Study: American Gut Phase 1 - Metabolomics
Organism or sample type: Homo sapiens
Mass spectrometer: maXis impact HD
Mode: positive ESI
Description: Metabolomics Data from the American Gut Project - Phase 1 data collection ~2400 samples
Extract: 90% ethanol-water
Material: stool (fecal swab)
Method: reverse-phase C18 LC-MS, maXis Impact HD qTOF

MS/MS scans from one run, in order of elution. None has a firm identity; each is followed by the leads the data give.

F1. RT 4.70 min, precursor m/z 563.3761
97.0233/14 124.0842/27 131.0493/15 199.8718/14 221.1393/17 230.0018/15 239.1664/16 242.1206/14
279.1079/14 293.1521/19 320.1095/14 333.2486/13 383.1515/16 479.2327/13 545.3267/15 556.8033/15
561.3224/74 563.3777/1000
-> The ion is C27H56NaO10+. This ion alone may not settle the call.

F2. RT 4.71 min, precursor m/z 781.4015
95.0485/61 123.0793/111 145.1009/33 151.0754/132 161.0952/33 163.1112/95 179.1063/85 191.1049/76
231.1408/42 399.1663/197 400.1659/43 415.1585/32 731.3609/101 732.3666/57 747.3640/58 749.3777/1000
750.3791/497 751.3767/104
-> [M+H]+ of C41H56N4O11; best candidate, uncertain: 25-O-Desacetyl rifabutin, COC1C=COC2(C)Oc3c(C)c(O)c4c(O)c(c(C=NN5CCN(C)CC5)c(O)c4c3C2=O)NC(=O)C(C)=CC=CC(C)C(O)C(C)C(O)C(C)C(O)C1C.
Possible structures for C41H56N4O11 [M+H]+ (probability): 25-O-Desacetyl rifabutin, COC1C=COC2(C)Oc3c(C)c(O)c4c(O)c(c(C=NN5CCN(C)CC5)c(O)c4c3C2=O)NC(=O)C(C)=CC=CC(C)C(O)C(C)C(O)C(C)C(O)C1C 67% | none of these 33%
Assigned peaks: 95.0485 = C6H7O+ | 123.0793 = C8H11O+ | 151.0754 = C9H11O2+ | 163.1112 = C11H15O+ | 179.1063 = C11H15O2+ | 400.1659 = C24H22N3O3+ | 731.3609 = C40H51N4O9+ (loss of CH6O2) | 749.3777 = C40H53N4O10+ (loss of CH4O)

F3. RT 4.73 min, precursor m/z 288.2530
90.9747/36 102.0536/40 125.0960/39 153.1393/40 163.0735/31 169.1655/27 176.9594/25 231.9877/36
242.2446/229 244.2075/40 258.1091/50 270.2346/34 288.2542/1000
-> Tentative composition C16H34NO3+.

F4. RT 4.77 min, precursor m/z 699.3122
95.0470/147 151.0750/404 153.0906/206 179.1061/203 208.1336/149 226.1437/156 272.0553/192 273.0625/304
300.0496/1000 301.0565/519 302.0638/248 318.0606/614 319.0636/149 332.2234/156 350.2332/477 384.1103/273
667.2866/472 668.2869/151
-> Tentative composition C36H47N2O12+.
Assigned peaks: 151.0750 = C9H11O2+ | 153.0906 = C9H13O2+ | 179.1061 = C11H15O2+ | 208.1336 = C12H18NO2+ | 226.1437 = C12H20NO3+ | 272.0553 = C14H10NO5+ | 273.0625 = C14H11NO5+• | 300.0496 = C15H10NO6+ | 301.0565 = C12H13O9+ | 302.0638 = C15H12NO6+ | 318.0606 = C15H12NO7+ | 350.2332 = C20H32NO4+ | 384.1103 = C23H16N2O4+• | 667.2866 = C35H43N2O11+ (loss of CH4O)

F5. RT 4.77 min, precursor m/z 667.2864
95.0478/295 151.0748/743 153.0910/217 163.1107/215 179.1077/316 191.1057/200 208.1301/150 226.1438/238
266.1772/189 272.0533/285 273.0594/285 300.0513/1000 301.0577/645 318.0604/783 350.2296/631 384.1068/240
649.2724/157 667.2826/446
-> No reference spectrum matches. Formula: undetermined. Mass differences fit H2O to 649.2724.

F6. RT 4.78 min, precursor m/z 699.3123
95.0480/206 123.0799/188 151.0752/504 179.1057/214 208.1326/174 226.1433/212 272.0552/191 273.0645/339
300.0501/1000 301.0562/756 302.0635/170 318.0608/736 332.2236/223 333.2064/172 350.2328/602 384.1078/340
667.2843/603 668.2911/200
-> Tentative composition C36H47N2O12+.
Assigned peaks: 95.0480 = C6H7O+ | 123.0799 = C8H11O+ | 151.0752 = C9H11O2+ | 179.1057 = C11H15O2+ | 208.1326 = C12H18NO2+ | 226.1433 = C12H20NO3+ | 272.0552 = C14H10NO5+ | 273.0645 = C17H9N2O2+ | 300.0501 = C15H10NO6+ | 301.0562 = C12H13O9+ | 318.0608 = C15H12NO7+ | 332.2236 = C23H28N2+• | 333.2064 = C20H29O4+ | 350.2328 = C20H32NO4+ | 384.1078 = C20H18NO7+ | 667.2843 = C35H43N2O11+ (loss of CH4O) | 668.2911 = C35H44N2O11+•

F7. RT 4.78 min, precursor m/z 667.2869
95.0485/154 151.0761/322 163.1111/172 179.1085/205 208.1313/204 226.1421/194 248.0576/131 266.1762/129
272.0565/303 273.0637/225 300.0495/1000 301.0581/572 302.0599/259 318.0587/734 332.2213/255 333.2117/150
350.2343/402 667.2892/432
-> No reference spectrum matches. Formula: undetermined.

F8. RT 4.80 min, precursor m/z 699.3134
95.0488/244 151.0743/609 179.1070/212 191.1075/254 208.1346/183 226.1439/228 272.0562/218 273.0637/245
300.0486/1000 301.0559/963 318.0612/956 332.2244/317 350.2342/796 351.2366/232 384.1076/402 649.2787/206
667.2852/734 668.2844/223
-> Tentative composition C36H47N2O12+.
Assigned peaks: 95.0488 = C6H7O+ | 151.0743 = C9H11O2+ | 179.1070 = C11H15O2+ | 191.1075 = C12H15O2+ | 226.1439 = C12H20NO3+ | 272.0562 = C14H10NO5+ | 273.0637 = C17H9N2O2+ | 300.0486 = C15H10NO6+ | 301.0559 = C12H13O9+ | 318.0612 = C15H12NO7+ | 332.2244 = C23H28N2+• | 350.2342 = C23H30N2O+• | 384.1076 = C20H18NO7+ | 667.2852 = C35H43N2O11+ (loss of CH4O)

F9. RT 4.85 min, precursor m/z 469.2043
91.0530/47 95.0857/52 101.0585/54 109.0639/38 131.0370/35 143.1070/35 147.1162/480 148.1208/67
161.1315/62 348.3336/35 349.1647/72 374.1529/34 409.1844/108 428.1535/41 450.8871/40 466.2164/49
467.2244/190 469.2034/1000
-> Tentative composition C21H34NaO10+.
Assigned peaks: 95.0857 = C7H11+ | 109.0639 = C7H9O+ | 143.1070 = C8H15O2+ | 147.1162 = C11H15+ | 161.1315 = C12H17+ | 349.1647 = C19H25O6+ | 469.2034 = C21H34NaO10+ precursor

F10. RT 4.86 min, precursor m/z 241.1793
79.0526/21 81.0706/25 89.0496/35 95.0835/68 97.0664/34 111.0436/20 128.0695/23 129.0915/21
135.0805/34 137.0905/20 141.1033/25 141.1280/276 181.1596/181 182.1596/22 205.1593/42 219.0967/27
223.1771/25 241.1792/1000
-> The ion is C14H25O3+. A better scan would help confirm this.

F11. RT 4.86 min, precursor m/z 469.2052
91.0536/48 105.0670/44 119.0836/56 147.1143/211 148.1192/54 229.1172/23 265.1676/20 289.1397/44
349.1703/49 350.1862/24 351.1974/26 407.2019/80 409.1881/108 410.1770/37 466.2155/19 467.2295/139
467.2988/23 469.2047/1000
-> The ion is C21H34NaO10+. A better scan would help confirm this.
Assigned peaks: 91.0536 = C7H7+ | 289.1397 = C15H22NaO4+ | 407.2019 = C20H32NaO7+ (loss of CH2O3) | 469.2047 = C21H34NaO10+ precursor

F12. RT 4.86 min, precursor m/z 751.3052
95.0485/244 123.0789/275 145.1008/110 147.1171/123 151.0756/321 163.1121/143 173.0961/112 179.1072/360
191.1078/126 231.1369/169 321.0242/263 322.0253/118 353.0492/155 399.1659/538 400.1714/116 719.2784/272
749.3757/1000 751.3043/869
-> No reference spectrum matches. Formula: undetermined. Mass differences fit CH4O to 719.2784. Low-mass fragments fit 163.1121 C11H15O+, 147.1171 C11H15+, 145.1008 C11H13+.

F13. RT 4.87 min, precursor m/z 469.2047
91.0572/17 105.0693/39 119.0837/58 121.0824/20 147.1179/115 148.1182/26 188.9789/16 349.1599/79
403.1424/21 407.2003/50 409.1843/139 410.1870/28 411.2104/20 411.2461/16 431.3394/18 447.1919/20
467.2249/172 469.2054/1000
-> Tentative composition C21H34NaO10+. A better scan would help confirm this.

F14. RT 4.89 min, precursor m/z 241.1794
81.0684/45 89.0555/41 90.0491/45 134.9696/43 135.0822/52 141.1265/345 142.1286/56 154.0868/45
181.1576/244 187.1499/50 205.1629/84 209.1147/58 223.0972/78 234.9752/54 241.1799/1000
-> Tentative composition C14H25O3+.

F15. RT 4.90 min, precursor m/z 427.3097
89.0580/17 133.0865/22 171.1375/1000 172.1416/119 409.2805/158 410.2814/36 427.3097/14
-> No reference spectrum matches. Tentative formulas, best first: C22H43N4O2S+ 0.22.

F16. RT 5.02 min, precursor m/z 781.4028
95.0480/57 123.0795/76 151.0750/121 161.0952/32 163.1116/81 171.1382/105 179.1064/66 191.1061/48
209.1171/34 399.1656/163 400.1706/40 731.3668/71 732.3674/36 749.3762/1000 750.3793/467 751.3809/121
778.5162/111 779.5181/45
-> [M+H]+ of C41H56N4O11; best candidate, uncertain: 25-O-Desacetyl rifabutin, COC1C=COC2(C)Oc3c(C)c(O)c4c(O)c(c(C=NN5CCN(C)CC5)c(O)c4c3C2=O)NC(=O)C(C)=CC=CC(C)C(O)C(C)C(O)C(C)C(O)C1C.
Possible structures for C41H56N4O11 [M+H]+ (probability): 25-O-Desacetyl rifabutin, COC1C=COC2(C)Oc3c(C)c(O)c4c(O)c(c(C=NN5CCN(C)CC5)c(O)c4c3C2=O)NC(=O)C(C)=CC=CC(C)C(O)C(C)C(O)C(C)C(O)C1C 67% | none of these 33%
Assigned peaks: 95.0480 = C6H7O+ | 123.0795 = C8H11O+ | 151.0750 = C9H11O2+ | 163.1116 = C11H15O+ | 171.1382 = C10H19O2+ | 179.1064 = C11H15O2+ | 191.1061 = C12H15O2+ | 731.3668 = C40H51N4O9+ (loss of CH6O2) | 749.3762 = C40H53N4O10+ (loss of CH4O)

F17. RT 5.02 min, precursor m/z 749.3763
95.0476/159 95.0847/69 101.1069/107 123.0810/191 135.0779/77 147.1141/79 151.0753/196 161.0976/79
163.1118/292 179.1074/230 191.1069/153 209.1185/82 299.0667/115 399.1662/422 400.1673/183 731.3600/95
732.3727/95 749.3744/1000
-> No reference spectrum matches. Formula: undetermined. Low-mass fragments fit 163.1118 C11H15O+, 123.0810 C8H11O+, 101.1069 C5H13N2+, 95.0847 C7H11+.

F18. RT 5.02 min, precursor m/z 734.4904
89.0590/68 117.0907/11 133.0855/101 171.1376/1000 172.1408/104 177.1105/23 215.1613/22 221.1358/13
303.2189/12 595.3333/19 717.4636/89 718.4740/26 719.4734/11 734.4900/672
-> Likely CCCCCCCC(=O)OCCOCCOCCOCCOCCOCCOCCOCCOCCOCCOCCOCCOCCO (C34H68O15, [M+NH4]+). Likely class: Fatty Acyls.
Possible structures for C34H68O15 [M+NH4]+ (probability): CCCCCCCC(=O)OCCOCCOCCOCCOCCOCCOCCOCCOCCOCCOCCOCCOCCO 74% | CCCCC(CC)C(=O)OCCOCCOCCOCCOCCOCCOCCOCCOCCOCCOCCOCCOCCO 4% | none of these 22%
Assigned peaks: 89.0590 = C4H9O2+ from *CCOCCO | 133.0855 = C6H13O3+ from *CCOCCOCCO | 171.1376 = C10H19O2+ from *CCOC(=O)CCCCCCC | 717.4636 = C34H69O15+ (loss of NH3) | 734.4900 = C34H72NO15+ precursor

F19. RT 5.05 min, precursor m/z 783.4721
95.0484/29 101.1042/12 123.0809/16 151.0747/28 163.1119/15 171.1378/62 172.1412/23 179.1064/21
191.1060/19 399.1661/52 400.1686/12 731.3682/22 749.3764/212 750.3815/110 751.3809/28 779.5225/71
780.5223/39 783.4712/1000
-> Tentative composition C36H72NaO16+. A better scan would help confirm this.

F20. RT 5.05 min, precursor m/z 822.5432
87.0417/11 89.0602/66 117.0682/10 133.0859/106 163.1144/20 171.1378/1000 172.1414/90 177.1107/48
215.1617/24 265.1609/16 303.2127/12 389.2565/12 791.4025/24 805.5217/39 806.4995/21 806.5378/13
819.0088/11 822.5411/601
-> Likely CCCCCCCC(=O)OCCOCCOCCOCCOCCOCCOCCOCCOCCOCCOCCOCCOCCOCCOCCO (C38H76O17, [M+NH4]+).
Possible structures for C38H76O17 [M+NH4]+ (probability): CCCCCCCC(=O)OCCOCCOCCOCCOCCOCCOCCOCCOCCOCCOCCOCCOCCOCCOCCO 73% | CCCCC(CC)C(=O)OCCOCCOCCOCCOCCOCCOCCOCCOCCOCCOCCOCCOCCOCCOCCO 4% | none of these 23%
Assigned peaks: 89.0602 = C4H9O2+ from *CCOCCO | 133.0859 = C6H13O3+ from *CCOCCOCCO | 171.1378 = C10H19O2+ from *CCOC(=O)CCCCCCC | 822.5411 = C38H80NO17+ precursor

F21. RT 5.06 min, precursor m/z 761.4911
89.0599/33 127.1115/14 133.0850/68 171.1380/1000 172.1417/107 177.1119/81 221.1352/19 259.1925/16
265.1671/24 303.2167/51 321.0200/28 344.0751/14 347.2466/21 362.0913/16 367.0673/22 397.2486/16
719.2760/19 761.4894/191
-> [M+H]+ of C36H72O16; best candidate, uncertain: CCCCCCCC(=O)OCCOCCOCCOCCOCCOCCOCCOCCOCCOCCOCCOCCOCCOCCO. Likely class: Fatty Acyls.
Possible structures for C36H72O16 [M+H]+ (probability): CCCCCCCC(=O)OCCOCCOCCOCCOCCOCCOCCOCCOCCOCCOCCOCCOCCOCCO 69% | CCCCC(CC)C(=O)OCCOCCOCCOCCOCCOCCOCCOCCOCCOCCOCCOCCOCCOCCO 6% | none of these 25%
Assigned peaks: 133.0850 = C6H13O3+ | 171.1380 = C10H19O2+ | 303.2167 = C16H31O5+ | 761.4894 = C36H73O16+ precursor

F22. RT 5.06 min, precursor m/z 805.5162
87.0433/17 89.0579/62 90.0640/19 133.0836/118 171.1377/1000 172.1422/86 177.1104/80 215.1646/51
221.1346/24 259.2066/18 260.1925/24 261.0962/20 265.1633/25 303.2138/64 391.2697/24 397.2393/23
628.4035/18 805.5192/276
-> Tentative composition C38H77O17+. A better scan would help confirm this.
Possible structures for C38H76O17 [M+H]+ (probability): CCCCC(CC)C(=O)OCCOCCOCCOCCOCCOCCOCCOCCOCCOCCOCCOCCOCCOCCOCCO 9% | CCCCCCCC(=O)OCCOCCOCCOCCOCCOCCOCCOCCOCCOCCOCCOCCOCCOCCOCCO 6% | none of these 85%
Assigned peaks: 171.1377 = C10H19O2+ | 215.1646 = C12H23O3+ | 805.5192 = C38H77O17+ precursor

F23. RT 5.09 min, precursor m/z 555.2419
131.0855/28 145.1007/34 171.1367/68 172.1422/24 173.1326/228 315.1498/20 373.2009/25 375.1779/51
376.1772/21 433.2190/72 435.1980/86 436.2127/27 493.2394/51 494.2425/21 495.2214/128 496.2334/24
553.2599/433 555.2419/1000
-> Tentative composition C25H40NaO12+. A better scan would help confirm this.
Assigned peaks: 131.0855 = C10H11+ | 145.1007 = C11H13+ | 171.1367 = C10H19O2+ | 173.1326 = C13H17+ | 373.2009 = C22H29O5+ | 375.1779 = C19H28NaO6+ | 493.2394 = C24H38NaO9+ (loss of CH2O3) | 555.2419 = C25H40NaO12+ precursor

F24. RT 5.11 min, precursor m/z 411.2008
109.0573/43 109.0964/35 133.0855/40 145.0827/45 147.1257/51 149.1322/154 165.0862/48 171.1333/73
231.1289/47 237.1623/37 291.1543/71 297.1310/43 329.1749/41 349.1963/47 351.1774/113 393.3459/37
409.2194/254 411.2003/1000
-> Tentative composition C19H32NaO8+. A better scan would help confirm this.

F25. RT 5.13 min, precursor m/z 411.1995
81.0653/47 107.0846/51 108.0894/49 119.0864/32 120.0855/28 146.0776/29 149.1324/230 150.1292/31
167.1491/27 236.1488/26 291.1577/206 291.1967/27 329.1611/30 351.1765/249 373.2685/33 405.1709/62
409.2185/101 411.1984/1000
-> Tentative composition C19H32NaO8+.
Assigned peaks: 107.0846 = C8H11+ | 149.1324 = C11H17+ | 291.1967 = C18H27O3+ | 351.1765 = C17H28NaO6+ (loss of C2H4O2) | 411.1984 = C19H32NaO8+ precursor
